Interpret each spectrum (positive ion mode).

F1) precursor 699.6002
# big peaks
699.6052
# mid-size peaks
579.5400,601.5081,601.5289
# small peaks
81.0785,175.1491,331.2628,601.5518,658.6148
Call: Reads as inorganic or metal-containing ion. This scan alone may not settle the call. Elutes at 662 s.

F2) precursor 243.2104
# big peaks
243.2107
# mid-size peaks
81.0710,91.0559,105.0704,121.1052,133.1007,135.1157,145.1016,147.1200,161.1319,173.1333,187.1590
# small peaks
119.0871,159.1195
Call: Best ion formula, uncertain: C18H27+. Elutes at 657 s.

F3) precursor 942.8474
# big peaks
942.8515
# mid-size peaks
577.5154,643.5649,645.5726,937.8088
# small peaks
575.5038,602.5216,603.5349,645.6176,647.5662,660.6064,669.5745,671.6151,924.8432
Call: The ion is C60H112NO6+. Elutes at 665 s.

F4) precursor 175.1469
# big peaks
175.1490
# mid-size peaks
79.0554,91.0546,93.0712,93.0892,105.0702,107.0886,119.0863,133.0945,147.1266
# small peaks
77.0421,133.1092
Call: The ion is C13H19+. This scan alone may not settle the call. Elutes at 656 s.

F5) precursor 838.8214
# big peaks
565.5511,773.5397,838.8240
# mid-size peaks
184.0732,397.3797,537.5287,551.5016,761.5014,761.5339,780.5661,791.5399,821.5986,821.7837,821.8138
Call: Best ion formula, uncertain: C53H108NO5+. This scan alone may not settle the call. Elutes at 669 s.

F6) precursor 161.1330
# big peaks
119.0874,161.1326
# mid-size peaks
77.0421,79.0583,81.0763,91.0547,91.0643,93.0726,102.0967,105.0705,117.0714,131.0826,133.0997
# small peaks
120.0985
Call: The ion is C12H17+. This scan alone may not settle the call. Elutes at 656 s.

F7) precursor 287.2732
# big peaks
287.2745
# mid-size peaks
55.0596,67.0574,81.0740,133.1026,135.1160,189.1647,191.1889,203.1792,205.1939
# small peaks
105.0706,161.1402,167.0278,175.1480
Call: Best ion formula, uncertain: C21H35+. Elutes at 657 s.

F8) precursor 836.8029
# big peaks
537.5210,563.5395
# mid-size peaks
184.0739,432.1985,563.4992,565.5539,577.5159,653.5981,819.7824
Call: Best ion formula, uncertain: C53H106NO5+. This scan alone may not settle the call. Elutes at 658 s.

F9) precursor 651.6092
# big peaks
651.6086 [C45H79O2+ (precursor)]
# mid-size peaks
243.2073,363.3263 [C24H43O2+],369.3524 [C27H45+],375.3258 [C25H43O2+]
# small peaks
81.0734,95.0877,189.1633 [C14H21+],193.1922,229.1873,287.2671,349.3109 [C23H41O2+],429.3597,443.3895 [C30H51O2+]
Call: Tentatively the lipid CE 18:1 (C45H78O2, [M+H]+). Elutes at 652 s.

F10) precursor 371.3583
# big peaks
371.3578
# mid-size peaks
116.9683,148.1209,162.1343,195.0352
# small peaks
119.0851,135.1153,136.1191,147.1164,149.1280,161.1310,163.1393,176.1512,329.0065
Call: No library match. No confident formula. By mass alone: 149.1280 C6H17N2O2+, 147.1164 C11H15+, 119.0851 C9H11+. Elutes at 657 s.

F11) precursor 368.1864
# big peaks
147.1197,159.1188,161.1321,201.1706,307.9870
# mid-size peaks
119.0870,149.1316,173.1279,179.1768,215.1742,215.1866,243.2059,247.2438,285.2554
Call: Best ion formula, uncertain: C22H26NO4+. This scan alone may not settle the call. Some main peaks are unassigned, so the spectrum may be mixed. Elutes at 654 s.

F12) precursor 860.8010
# big peaks
561.5200,563.5393 [C37H71O3+],587.5382 [C39H71O3+]
# mid-size peaks
537.5274,565.5530,573.4623,575.5045 [C37H67O4+],601.5181,825.7695 [C55H101O4+ (loss of H2O + NH3)],843.7539,843.7809 [C55H103O5+ (loss of NH3)]
# small peaks
561.5523,565.6118,589.5527
Call: Best ion formula, uncertain: C55H106NO5+. Elutes at 647 s.

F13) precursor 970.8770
# big peaks
970.8785 [C62H116NO6+ (precursor)]
# mid-size peaks
599.5038 [C39H67O4+],601.5195 [C39H69O4+],659.5930,671.5945,673.6147 [C44H81O4+]
# small peaks
602.5226,603.5272,649.5249,649.6102,657.5753,675.6249,953.8405,953.8832
Call: The ion is C62H116NO6+. Likely class: Glycerolipids. This scan alone may not settle the call. Elutes at 655 s.

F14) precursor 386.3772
# big peaks
369.3516 [C27H45+ (loss of NH3)],386.3792 [C27H48N+ (precursor)]
# mid-size peaks
135.1188,147.1172 [C11H15+],161.1349,163.1546,201.1696,243.2079,369.3794
# small peaks
229.2204,287.2755
Call: Best ion formula, uncertain: C27H48N+. Another ion of the same compound would help confirm this. Elutes at 657 s.

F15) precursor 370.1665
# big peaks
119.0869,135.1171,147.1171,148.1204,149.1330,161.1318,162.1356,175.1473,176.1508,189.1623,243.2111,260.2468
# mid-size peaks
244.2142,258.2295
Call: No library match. No confident formula. By mass alone: 149.1330 C11H17+, 147.1171 C11H15+, 135.1171 C10H15+. Elutes at 641 s.

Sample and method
Species named by the depositors: Homo sapiens/Rattus norvegicus
Run details: method: QTOF positive mode
Dataset: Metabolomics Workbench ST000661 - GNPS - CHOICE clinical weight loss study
